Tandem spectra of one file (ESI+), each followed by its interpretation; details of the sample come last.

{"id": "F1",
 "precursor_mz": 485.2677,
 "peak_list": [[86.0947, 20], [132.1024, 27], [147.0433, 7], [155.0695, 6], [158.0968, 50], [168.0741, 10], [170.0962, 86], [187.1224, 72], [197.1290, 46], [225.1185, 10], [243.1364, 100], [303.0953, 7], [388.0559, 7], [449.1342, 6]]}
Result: The ion at 243.1364 would be the monomer if this is a proton-bound dimer. Low-mass fragments fit 158.0968 C11H12N+. RT = 8.6 min

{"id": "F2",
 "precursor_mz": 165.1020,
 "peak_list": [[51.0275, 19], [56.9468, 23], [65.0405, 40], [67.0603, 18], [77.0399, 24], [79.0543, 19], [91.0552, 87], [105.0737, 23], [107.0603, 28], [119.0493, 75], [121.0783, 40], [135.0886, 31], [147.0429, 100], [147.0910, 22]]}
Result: C9H13N2O+; most likely C9H12N2O as [M+H]+. No structure assigned. Some main peaks are unassigned, so the spectrum may be mixed. RT = 8.6 min

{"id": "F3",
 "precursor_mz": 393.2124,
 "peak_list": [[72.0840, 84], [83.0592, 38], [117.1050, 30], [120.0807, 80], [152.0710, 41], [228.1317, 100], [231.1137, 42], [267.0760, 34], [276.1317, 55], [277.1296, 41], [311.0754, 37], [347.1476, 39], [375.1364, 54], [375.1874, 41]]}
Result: Low-mass fragments fit 120.0807 C8H10N+. Possible markers: 120.0807 (phenylalanine immonium). RT = 8.6 min

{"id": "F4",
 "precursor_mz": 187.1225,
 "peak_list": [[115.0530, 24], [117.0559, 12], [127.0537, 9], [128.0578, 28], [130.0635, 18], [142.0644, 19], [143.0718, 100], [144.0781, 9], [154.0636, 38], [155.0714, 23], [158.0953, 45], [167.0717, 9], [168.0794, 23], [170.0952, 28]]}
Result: Best ion formula, uncertain: C12H15N2+. A better scan would help confirm this. RT = 8.7 min

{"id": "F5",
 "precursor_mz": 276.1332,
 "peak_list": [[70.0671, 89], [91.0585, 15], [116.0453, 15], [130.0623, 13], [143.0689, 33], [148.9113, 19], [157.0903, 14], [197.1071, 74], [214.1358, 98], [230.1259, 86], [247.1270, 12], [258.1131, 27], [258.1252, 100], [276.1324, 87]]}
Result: No confident match or formula. RT = 8.7 min

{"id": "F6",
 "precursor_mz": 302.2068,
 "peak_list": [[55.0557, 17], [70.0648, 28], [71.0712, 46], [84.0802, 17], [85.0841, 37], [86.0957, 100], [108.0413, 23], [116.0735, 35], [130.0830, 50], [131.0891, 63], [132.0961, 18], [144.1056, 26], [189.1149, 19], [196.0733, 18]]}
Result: Low-mass fragments fit 86.0957 C5H12N+, 84.0802 C5H10N+, 70.0648 C4H8N+. Possible markers: 86.0957 (leucine or isoleucine immonium), 84.0802 (lysine or pipecolate immonium), 70.0648 (proline immonium). RT = 8.7 min

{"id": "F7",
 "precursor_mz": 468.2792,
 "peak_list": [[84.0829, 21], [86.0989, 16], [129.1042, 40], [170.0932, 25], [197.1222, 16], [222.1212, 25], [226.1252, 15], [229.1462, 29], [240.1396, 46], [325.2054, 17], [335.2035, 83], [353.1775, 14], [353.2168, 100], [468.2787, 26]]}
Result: Best ion formula, uncertain: C22H38N5O6+. This spectrum alone may not be enough to confirm it. RT = 8.7 min.
Peaks: 170.0932: C7H12N3O2+; 222.1212: C6H16N5O4+; 229.1462: C13H17N4+; 240.1396: C16H18NO+; 353.2168: C17H29N4O4+; 468.2787: C22H38N5O6+ (precursor)

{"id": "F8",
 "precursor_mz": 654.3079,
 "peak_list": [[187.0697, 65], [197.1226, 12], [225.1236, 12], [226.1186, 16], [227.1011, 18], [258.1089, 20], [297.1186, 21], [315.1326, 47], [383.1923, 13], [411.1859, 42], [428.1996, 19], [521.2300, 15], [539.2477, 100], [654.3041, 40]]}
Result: Unassigned. RT = 8.7 min

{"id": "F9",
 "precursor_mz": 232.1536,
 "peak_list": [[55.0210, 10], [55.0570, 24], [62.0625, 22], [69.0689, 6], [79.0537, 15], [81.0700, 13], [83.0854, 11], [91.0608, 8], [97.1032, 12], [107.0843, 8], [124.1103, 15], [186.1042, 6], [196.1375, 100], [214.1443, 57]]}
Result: Best ion formula, uncertain: C11H22NO4+. A better scan would help confirm this. Some main peaks are unassigned, so the spectrum may be mixed. RT = 8.7 min

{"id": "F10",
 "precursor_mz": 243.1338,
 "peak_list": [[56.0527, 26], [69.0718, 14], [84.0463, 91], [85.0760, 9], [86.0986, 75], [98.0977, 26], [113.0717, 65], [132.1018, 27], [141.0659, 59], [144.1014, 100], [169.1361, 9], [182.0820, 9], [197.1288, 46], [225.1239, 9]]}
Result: C11H19N2O4+; most likely C11H18N2O4 as [M+H]+. No structure assigned. RT = 8.7 min.
Peaks: 85.0760: C4H9N2+; 98.0977: C6H12N+; 113.0717: C5H9N2O+; 132.1018: C6H14NO2+; 141.0659: C6H9N2O2+; 144.1014: C7H14NO2+ (C4H5NO2 lost); 182.0820: C9H12NO3+ (C2H7NO lost); 197.1288: C10H17N2O2+ (CH2O2 lost); 225.1239: C11H17N2O3+ (H2O lost)

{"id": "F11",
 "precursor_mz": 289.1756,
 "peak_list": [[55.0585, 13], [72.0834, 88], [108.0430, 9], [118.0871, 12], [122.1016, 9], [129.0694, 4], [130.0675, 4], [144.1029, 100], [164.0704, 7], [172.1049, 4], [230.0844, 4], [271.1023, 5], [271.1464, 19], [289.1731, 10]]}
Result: Best ion formula, uncertain: C13H25N2O5+. This ion alone may not settle the call. Some main peaks are unassigned, so the spectrum may be mixed. RT = 8.7 min

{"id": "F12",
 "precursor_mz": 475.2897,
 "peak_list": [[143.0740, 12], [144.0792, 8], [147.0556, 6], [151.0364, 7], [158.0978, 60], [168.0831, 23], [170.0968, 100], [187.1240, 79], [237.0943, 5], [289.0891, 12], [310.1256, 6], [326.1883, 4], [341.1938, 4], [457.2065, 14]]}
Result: Low-mass fragments fit 170.0968 C12H12N+, 158.0978 C11H12N+. RT = 8.7 min

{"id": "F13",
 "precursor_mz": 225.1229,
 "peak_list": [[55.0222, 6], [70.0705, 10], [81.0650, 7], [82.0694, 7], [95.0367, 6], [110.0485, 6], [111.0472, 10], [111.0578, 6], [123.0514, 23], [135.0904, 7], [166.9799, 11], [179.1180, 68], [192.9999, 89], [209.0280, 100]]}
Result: Best ion formula, uncertain: C11H17N2O3+. Some main peaks are unassigned, so the spectrum may be mixed. RT = 8.7 min

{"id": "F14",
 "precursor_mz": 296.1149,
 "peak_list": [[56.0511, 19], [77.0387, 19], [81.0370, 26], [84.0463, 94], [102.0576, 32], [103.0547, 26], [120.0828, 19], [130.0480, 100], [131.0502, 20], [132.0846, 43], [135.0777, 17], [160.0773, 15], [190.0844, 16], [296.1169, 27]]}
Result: Losses from the precursor: C6H8O6 to 120.0828. Low-mass fragments fit 103.0547 C8H7+, 77.0387 C6H5+. RT = 8.7 min

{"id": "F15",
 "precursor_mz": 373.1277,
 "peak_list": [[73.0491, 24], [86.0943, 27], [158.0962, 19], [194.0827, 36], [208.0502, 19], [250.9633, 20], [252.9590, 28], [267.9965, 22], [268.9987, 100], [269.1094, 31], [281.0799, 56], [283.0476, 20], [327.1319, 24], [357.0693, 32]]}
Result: Low-mass fragments fit 158.0962 C11H12N+. RT = 8.7 min

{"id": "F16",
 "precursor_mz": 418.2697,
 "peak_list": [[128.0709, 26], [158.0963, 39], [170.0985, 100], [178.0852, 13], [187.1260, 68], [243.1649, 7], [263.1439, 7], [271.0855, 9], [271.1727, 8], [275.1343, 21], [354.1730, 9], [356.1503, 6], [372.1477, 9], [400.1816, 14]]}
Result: Low-mass fragments fit 158.0963 C11H12N+. RT = 8.7 min

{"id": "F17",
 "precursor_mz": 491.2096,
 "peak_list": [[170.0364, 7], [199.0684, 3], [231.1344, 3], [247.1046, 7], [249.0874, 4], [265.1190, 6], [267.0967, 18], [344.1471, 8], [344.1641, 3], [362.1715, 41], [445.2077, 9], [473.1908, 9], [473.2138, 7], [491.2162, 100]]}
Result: Losses from the precursor: CH2O2 to 445.2077. RT = 8.7 min

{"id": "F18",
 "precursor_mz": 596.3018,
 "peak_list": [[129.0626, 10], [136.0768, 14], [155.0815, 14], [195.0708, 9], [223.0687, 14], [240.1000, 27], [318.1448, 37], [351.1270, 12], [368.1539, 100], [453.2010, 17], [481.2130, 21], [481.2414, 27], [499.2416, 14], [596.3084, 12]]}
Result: Low-mass fragments fit 136.0768 C8H10NO+. RT = 8.7 min

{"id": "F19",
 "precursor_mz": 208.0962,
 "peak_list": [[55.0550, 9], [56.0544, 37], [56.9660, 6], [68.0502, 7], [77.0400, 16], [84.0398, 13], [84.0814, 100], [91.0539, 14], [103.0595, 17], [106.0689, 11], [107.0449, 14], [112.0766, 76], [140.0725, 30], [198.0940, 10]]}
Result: [M+H]+ of C11H13NO3; best candidate, uncertain: 1-[2-(furan-2-yl)-2-oxoethyl]piperidin-2-one, O=C(CN1CCCCC1=O)c1ccco1. This spectrum alone may not be enough to confirm it. RT = 8.7 min.
Peaks: 55.0550: C4H7+; 68.0502: C4H6N+; 84.0814: C5H10N+; 91.0539: C7H7+; 112.0766: C6H10NO+ (C5H4O2 lost)
Structure candidates for C11H13NO3 [M+H]+, most likely first: 1-[2-(furan-2-yl)-2-oxoethyl]piperidin-2-one, O=C(CN1CCCCC1=O)c1ccco1 (51%); none of these (49%)

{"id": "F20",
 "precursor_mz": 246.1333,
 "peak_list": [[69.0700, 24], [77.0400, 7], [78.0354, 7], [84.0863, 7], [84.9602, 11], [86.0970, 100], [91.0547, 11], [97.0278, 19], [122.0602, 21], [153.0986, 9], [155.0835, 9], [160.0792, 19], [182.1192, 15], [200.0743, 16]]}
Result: Losses from the precursor: CH2O2 + H2O to 182.1192. Ranked ion formulas (unconfirmed): C11H20NO5+ 0.64. If right, neutral C11H19NO5, [M+H]+. Assuming C11H20NO5+: fragment formulas: 182.1192 C10H16NO2+, 122.0602 C7H8NO+, 97.0278 C5H5O2+, 91.0547 C7H7+, 86.0970 C5H12N+, 69.0700 C5H9+. RT = 8.7 min

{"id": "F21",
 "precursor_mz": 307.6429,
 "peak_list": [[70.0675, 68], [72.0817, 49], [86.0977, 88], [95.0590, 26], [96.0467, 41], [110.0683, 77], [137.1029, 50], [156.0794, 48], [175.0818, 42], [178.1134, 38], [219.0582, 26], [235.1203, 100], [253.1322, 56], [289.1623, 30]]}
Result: Low-mass fragments fit 86.0977 C5H12N+, 72.0817 C4H10N+. Possible markers: 86.0977 (leucine or isoleucine immonium). RT = 8.7 min

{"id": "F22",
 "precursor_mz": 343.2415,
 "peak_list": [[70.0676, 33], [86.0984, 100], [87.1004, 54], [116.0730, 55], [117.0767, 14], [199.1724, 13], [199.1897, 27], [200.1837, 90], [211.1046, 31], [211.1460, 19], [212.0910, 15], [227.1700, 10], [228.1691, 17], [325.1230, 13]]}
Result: Best ion formula, uncertain: C17H32N3O4+. What was isolated is the M+1 isotope of that ion. RT = 8.7 min

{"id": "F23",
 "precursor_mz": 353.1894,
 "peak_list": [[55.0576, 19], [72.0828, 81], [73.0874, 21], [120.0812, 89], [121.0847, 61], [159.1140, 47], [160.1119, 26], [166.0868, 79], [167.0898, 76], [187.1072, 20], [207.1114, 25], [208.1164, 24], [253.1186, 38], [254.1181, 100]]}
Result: Low-mass fragments fit 160.1119 C11H14N+, 120.0812 C8H10N+. Possible markers: 120.0812 (phenylalanine immonium). RT = 8.7 min

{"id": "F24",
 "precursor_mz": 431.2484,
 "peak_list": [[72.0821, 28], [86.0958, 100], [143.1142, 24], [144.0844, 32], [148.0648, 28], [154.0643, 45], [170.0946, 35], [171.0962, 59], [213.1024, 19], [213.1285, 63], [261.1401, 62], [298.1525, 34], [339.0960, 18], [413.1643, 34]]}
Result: Low-mass fragments fit 86.0958 C5H12N+, 72.0821 C4H10N+. Possible markers: 86.0958 (leucine or isoleucine immonium). RT = 8.7 min

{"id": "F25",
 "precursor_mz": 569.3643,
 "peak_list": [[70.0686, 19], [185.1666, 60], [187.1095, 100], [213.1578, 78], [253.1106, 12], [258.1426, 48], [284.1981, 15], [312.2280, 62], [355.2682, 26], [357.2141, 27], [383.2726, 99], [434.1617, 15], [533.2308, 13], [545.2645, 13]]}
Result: C27H49N6O7+; most likely C27H48N6O7 as [M+H]+. No structure assigned. Class: Polypeptides. A better scan would help confirm this. RT = 8.7 min.
Peaks: 185.1666: C10H21N2O+; 187.1095: C8H15N2O3+; 258.1426: C6H20N5O6+; 284.1981: C14H26N3O3+; 312.2280: C16H30N3O3+; 355.2682: C13H35N6O5+; 357.2141: C16H29N4O5+; 383.2726: C24H35N2O2+

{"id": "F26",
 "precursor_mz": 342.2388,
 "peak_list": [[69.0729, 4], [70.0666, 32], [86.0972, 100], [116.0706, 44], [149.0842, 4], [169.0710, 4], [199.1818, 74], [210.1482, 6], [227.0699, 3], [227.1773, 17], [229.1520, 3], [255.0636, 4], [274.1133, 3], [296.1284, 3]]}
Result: Tentatively Ile-Ile-Pro, CCC(C)C(N)C(=O)NC(C(=O)N1CCCC1C(=O)O)C(C)CC or a related isomer (C17H31N3O4, [M+H]+). Class: Carboxylic acids and derivatives. RT = 8.7 min.
Peaks: 86.0972: C5H12N+; 116.0706: C5H10NO2+; 199.1818: C11H23N2O+; 210.1482: C12H20NO2+; 227.1773: C12H23N2O2+
Structure candidates for C17H31N3O4 [M+H]+, most likely first: Ile-Ile-Pro, CCC(C)C(N)C(=O)NC(C(=O)N1CCCC1C(=O)O)C(C)CC (13%); Ile-Leu-Pro, CCC(C)C(N)C(=O)NC(CC(C)C)C(=O)N1CCCC1C(=O)O (8%); Leu-Ile-Pro, CCC(C)C(NC(=O)C(N)CC(C)C)C(=O)N1CCCC1C(=O)O (5%); Leu-Leu-Pro, CC(C)CC(N)C(=O)NC(CC(C)C)C(=O)N1CCCC1C(=O)O (5%); none of these (69%)

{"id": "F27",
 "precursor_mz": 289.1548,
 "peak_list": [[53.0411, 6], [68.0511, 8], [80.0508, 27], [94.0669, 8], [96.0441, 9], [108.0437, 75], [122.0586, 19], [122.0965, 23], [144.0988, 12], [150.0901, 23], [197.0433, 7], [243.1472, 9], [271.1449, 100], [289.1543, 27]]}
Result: Losses from the precursor: H2O to 271.1449. Low-mass fragments fit 122.0965 C8H12N+, 80.0508 C5H6N+. RT = 8.7 min

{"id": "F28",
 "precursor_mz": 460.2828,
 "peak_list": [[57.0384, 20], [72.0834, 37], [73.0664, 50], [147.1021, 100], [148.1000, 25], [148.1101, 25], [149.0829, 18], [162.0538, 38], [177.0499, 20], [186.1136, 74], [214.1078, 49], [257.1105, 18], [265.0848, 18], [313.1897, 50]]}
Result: Unknown. RT = 8.7 min

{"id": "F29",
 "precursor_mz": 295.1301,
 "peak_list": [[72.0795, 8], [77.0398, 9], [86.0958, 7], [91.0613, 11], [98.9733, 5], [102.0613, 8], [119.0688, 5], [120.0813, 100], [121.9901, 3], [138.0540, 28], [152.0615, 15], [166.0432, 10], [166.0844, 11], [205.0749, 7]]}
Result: Low-mass fragments fit 120.0813 C8H10N+, 86.0958 C5H12N+, 77.0398 C6H5+. Possible markers: 120.0813 (phenylalanine immonium). RT = 8.8 min

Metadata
Source given for the study: vinegar
MS platform: Agilent 5977B,  TripleTOF5600
Material: commercial vinegar
Title: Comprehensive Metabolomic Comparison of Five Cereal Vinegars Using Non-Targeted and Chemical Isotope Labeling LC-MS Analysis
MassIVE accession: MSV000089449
